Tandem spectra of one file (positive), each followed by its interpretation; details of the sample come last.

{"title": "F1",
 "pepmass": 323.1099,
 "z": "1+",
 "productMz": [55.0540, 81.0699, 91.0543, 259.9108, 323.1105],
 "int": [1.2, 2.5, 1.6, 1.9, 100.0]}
[M+Na]+ of C14H20O7; a weak lead is Salidroside, OCC1OC(OCCc2ccc(O)cc2)C(O)C(O)C1O or something close to it. (p = 0.52). tR 3.9 min. CE 60.
Chance of each structure for C14H20O7 [M+Na]+: Salidroside, OCC1OC(OCCc2ccc(O)cc2)C(O)C(O)C1O 0.48; other 0.52

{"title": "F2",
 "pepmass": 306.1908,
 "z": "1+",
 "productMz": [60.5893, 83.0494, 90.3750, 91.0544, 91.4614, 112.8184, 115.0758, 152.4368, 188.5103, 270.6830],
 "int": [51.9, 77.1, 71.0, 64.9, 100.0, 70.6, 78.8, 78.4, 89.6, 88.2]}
Ion formula probably C14H28NO6+. Some main peaks are unassigned, so the spectrum may be mixed. tR 4.3 min. CE 60.

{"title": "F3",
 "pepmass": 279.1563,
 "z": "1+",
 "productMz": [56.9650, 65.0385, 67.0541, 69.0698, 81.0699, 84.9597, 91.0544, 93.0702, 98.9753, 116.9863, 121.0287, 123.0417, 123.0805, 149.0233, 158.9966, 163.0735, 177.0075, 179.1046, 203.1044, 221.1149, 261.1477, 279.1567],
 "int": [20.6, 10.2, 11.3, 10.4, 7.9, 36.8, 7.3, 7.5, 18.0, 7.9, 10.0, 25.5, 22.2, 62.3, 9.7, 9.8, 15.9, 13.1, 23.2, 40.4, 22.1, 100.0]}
Likely formula C14H24O4 ([M+Na]+, ion C14H24NaO4+). tR 6.7 min. CE 60.

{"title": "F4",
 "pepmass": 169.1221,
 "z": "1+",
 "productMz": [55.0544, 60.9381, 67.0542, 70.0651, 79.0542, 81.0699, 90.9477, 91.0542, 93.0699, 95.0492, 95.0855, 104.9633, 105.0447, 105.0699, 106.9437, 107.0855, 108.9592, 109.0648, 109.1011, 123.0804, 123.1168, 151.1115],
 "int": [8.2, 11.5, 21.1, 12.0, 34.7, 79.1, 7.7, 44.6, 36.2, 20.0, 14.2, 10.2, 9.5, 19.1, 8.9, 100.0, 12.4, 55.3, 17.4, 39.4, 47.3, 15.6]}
Neutral losses: CH2O2 to 123.1168, C2H6O to 123.0804. Small ions: 123.1168 C9H15+, 123.0804 C8H11O+, 109.0648 C7H9O+, 107.0855 C8H11+, 81.0699 C6H9+. Formula: undetermined. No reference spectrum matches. The spectrum may be mixed. tR 4.5 min. CE 60.

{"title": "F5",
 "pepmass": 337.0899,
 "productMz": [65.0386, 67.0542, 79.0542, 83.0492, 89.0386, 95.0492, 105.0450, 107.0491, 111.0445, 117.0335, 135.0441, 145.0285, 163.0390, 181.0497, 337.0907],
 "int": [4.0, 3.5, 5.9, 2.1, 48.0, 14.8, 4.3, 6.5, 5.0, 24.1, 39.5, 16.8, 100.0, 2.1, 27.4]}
Likely formula C16H16O8 ([M+H]+, ion C16H17O8+). Class: Cinnamic acids and derivatives. (p = 0.78). tR 2.9 min. CE 60.
Chance of each structure for C16H16O8 [M+H]+: Dactylifric acid, O=C(C=Cc1ccc(O)c(O)c1)OC1C=C(C(=O)O)CC(O)C1O 0.14; 3-Caffeoylquinic acid lactone, O=C(C=Cc1ccc(O)c(O)c1)OC1CC2(O)CC(OC2=O)C1O 0.09; 4-o-caffeoylshikimic acid, O=C(C=Cc1ccc(O)c(O)c1)OC1C(O)C=C(C(=O)O)CC1O 0.07; O=C(C=Cc1ccc(O)c(O)c1)OC12CC(O)C(O)C(C1)OC2=O 0.05; other 0.65

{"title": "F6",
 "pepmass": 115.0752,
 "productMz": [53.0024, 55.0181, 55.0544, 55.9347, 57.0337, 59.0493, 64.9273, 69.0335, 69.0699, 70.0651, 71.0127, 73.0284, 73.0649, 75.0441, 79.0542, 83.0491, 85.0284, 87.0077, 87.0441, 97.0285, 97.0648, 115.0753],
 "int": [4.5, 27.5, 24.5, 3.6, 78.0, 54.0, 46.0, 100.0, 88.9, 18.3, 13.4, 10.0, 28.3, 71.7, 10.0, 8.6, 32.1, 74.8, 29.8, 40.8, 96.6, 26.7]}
Neutral losses: H2O to 97.0648, CH2O2 to 69.0699, C2H6O to 69.0335. Small ions: 97.0648 C6H9O+, 75.0441 C3H7O2+, 69.0699 C5H9+, 69.0335 C4H5O+, 57.0337 C3H5O+. Formula: undetermined. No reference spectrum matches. The spectrum may be mixed. tR 3.8 min. CE 60.

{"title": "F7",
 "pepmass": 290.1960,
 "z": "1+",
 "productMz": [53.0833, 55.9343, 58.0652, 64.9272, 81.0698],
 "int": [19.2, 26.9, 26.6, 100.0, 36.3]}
Small ions: 81.0698 C6H9+, 58.0652 C3H8N+. Formula: undetermined. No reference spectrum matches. tR 5.2 min. CE 60.

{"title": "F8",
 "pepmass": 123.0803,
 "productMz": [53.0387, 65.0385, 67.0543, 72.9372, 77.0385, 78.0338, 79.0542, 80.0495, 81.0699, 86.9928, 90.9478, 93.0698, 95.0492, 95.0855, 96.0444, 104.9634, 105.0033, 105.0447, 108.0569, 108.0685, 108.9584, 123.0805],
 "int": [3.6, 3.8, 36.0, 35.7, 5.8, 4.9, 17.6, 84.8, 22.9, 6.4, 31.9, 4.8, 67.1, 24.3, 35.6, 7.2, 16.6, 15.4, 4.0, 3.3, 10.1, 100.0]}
Neutral losses: C2H4 to 95.0492. Likely formula C8H10O ([M+H]+, ion C8H11O+). The spectrum may be mixed. tR 3.2 min. CE 60.

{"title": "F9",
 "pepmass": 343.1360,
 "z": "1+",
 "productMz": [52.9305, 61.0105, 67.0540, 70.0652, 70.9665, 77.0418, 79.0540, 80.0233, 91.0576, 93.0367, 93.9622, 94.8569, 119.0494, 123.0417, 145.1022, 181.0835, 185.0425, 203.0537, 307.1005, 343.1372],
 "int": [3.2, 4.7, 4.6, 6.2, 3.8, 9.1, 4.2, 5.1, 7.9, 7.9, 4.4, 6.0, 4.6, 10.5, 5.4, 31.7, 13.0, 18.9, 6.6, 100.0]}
Neutral losses: C6H10O5 to 181.0835. Small ions: 79.0540 C6H7+, 70.0652 C4H8N+, 67.0540 C5H7+. Commonly read as 70.0652 (proline immonium), though other structures fit. Formula: undetermined. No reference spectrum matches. tR 5.4 min. CE 60.

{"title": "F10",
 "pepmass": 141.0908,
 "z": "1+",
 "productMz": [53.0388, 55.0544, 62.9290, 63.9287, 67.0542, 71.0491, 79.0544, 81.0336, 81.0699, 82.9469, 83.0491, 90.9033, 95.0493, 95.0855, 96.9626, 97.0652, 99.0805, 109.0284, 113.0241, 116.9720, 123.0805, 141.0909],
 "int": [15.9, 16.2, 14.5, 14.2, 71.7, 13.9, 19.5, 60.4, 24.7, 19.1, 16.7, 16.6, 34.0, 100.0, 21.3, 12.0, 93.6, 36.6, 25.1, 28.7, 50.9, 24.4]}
Neutral losses: H2O to 123.0805, C2H2O to 99.0805, CH2O2 to 95.0855, C2H6O to 95.0493. Small ions: 123.0805 C8H11O+, 99.0805 C6H11O+, 95.0855 C7H11+, 81.0336 C5H5O+, 67.0542 C5H7+. Formula: undetermined. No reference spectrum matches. The spectrum may be mixed. tR 3.1 min. CE 60.

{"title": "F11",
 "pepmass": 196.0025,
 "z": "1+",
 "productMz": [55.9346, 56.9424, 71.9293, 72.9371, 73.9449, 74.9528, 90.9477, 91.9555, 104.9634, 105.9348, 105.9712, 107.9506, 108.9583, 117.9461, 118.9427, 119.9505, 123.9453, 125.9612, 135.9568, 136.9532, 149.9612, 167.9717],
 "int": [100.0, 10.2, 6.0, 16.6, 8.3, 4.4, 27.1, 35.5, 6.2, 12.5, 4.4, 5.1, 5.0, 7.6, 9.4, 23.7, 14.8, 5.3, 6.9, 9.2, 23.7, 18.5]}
Likely inorganic or metal-containing ion. (p = 0.80). tR 7.2 min. CE 60.

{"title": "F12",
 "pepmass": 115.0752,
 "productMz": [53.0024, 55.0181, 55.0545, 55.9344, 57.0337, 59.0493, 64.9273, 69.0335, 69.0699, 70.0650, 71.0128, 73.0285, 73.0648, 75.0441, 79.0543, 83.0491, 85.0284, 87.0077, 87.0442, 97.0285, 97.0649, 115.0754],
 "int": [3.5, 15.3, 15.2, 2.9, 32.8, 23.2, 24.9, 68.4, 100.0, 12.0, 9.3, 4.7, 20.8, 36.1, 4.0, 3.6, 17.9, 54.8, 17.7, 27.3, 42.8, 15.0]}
Neutral losses: H2O to 97.0649, CH2O2 to 69.0699, C2H6O to 69.0335. Small ions: 97.0649 C6H9O+, 75.0441 C3H7O2+, 69.0699 C5H9+, 69.0335 C4H5O+, 57.0337 C3H5O+. Formula: undetermined. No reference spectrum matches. The spectrum may be mixed. tR 3.3 min. CE 60.

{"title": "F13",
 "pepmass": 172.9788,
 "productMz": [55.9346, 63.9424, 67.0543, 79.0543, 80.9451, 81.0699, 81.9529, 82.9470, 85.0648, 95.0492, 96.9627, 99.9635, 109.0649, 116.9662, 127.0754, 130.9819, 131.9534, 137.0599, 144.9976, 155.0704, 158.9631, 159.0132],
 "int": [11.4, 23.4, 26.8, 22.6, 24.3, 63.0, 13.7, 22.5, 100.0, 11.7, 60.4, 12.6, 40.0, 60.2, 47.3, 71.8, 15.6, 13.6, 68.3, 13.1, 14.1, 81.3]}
Likely inorganic or metal-containing ion. (p = 0.80) The spectrum may be mixed. tR 3.7 min. CE 60.

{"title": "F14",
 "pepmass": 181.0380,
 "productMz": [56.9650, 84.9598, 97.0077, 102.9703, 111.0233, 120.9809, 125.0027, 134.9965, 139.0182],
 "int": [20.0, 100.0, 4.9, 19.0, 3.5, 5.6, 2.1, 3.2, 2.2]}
Likely inorganic or metal-containing ion. (p = 0.80) The spectrum may be mixed. tR 7.4 min. CE 60.

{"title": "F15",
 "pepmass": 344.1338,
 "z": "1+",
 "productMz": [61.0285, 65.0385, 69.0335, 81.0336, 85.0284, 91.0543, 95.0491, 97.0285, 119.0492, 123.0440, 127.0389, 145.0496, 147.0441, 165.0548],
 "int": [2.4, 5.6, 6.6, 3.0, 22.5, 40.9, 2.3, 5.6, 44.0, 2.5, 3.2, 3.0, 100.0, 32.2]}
Fragments: 165.0548 C9H9O3+, 147.0441 C9H7O2+, 119.0492 C8H7O+, 91.0543 C7H7+, 85.0284 C4H5O2+, 69.0335 C4H5O+. [M+NH4]+ of C15H18O8; a weak lead is Coumaroyl Hexoside, O=C(C=Cc1ccc(O)cc1)OC1OC(CO)C(O)C(O)C1O or something close to it. Class: Cinnamic acids and derivatives. (p = 0.53). tR 4.0 min. CE 60.
Chance of each structure for C15H18O8 [M+NH4]+: Coumaroyl Hexoside, O=C(C=Cc1ccc(O)cc1)OC1OC(CO)C(O)C(O)C1O 0.53; O=C(C=Cc1ccccc1O)OC1OC(CO)C(O)C(O)C1O 0.05; O=C(C=Cc1ccc(O)cc1)OCC1OC(O)C(O)C(O)C1O 0.04; O=C(O)C=Cc1ccc(OC2OC(CO)C(O)C(O)C2O)cc1 0.04; other 0.34

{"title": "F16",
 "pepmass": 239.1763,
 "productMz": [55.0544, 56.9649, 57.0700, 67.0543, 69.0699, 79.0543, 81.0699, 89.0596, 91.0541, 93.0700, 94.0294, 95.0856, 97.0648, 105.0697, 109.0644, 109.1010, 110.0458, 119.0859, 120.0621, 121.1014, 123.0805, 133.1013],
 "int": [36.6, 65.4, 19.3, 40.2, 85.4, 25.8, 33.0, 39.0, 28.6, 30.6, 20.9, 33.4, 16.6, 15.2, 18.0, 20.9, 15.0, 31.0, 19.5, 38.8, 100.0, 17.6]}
Small ions: 123.0805 C8H11O+, 121.1014 C9H13+, 89.0596 C4H9O2+, 69.0699 C5H9+, 67.0543 C5H7+. Commonly read as 89.0596 (polyethylene glycol unit), though other structures fit. Formula: undetermined. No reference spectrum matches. The spectrum may be mixed. tR 6.6 min. CE 60.

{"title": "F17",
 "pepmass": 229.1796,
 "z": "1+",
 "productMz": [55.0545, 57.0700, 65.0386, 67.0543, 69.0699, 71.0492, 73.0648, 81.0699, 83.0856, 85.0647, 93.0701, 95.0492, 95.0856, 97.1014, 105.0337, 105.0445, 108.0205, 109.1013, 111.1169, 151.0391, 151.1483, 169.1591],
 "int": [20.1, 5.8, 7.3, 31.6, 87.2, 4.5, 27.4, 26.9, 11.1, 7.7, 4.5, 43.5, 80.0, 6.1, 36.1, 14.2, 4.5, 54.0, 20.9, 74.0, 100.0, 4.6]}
Fragment formulas: 151.1483 C11H19+, 95.0856 C7H11+, 69.0699 C5H9+. Likely formula C13H24O3 ([M+H]+, ion C13H25O3+). (p = 0.74). tR 7.7 min. CE 60.

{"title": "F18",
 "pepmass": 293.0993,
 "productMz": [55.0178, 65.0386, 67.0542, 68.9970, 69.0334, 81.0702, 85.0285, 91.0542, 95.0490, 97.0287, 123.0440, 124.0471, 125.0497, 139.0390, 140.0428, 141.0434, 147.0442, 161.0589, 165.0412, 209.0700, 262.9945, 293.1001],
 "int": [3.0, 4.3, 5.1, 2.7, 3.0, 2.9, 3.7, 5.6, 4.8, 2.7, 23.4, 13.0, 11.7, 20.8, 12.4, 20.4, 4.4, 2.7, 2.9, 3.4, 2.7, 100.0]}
Small ions: 139.0390 C7H7O3+, 123.0440 C7H7O2+, 95.0490 C6H7O+, 91.0542 C7H7+, 67.0542 C5H7+. Commonly read as 91.0542 (benzyl or tropylium), though other structures fit. Formula: undetermined. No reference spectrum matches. tR 4.2 min. CE 60.

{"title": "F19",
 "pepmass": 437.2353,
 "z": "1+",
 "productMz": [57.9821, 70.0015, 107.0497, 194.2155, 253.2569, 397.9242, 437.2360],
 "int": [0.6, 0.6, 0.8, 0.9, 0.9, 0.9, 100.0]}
Composition C18H38NaO10+; not identified further. This ion alone may not settle the call. tR 5.0 min. CE 60.

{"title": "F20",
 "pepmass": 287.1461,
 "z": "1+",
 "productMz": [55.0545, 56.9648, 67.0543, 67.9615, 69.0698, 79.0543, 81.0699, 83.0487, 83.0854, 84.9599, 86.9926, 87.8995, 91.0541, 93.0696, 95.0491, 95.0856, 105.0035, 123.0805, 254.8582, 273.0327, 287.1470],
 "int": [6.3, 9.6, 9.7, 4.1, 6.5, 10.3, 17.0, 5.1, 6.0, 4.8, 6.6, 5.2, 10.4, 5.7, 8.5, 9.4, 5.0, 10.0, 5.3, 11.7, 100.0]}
Small ions: 123.0805 C8H11O+, 91.0541 C7H7+, 81.0699 C6H9+, 79.0543 C6H7+, 67.0543 C5H7+. Commonly read as 91.0541 (benzyl or tropylium), though other structures fit. Formula: undetermined. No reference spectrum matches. tR 6.2 min. CE 60.

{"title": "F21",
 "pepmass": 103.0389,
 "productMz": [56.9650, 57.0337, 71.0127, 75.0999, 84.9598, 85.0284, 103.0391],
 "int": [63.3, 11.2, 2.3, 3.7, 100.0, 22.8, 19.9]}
Fragment formulas: 85.0284 C4H5O2+, 57.0337 C3H5O+. Likely formula C4H6O3 ([M+H]+, ion C4H7O3+). Some main peaks are unassigned, so the spectrum may be mixed. The spectrum may be mixed. tR 3.1 min. CE 60.

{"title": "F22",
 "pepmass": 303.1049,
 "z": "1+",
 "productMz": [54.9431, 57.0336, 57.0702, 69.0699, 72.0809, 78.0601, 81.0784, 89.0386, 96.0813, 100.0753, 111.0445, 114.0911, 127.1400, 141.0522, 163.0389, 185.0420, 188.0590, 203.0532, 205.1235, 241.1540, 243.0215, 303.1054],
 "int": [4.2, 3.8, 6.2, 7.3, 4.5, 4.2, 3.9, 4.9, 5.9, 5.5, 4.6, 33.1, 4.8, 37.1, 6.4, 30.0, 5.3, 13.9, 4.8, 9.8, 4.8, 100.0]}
Neutral losses: C6H10O5 to 141.0522. Small ions: 114.0911 C6H12NO+, 100.0753 C5H10NO+, 96.0813 C6H10N+, 69.0699 C5H9+, 57.0702 C4H9+. Formula: undetermined. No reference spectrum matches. tR 2.9 min. CE 60.

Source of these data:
Instrument: Thermo Q Exactive Orbitrap
Run details: method: positive mode, data-dependent top5 MS2; run type: pooled QC; material: Plant; chromatography: Reversed phase; ACQUITY UPLC BEH C18 (100 x 2.1mm,1.7um)
Data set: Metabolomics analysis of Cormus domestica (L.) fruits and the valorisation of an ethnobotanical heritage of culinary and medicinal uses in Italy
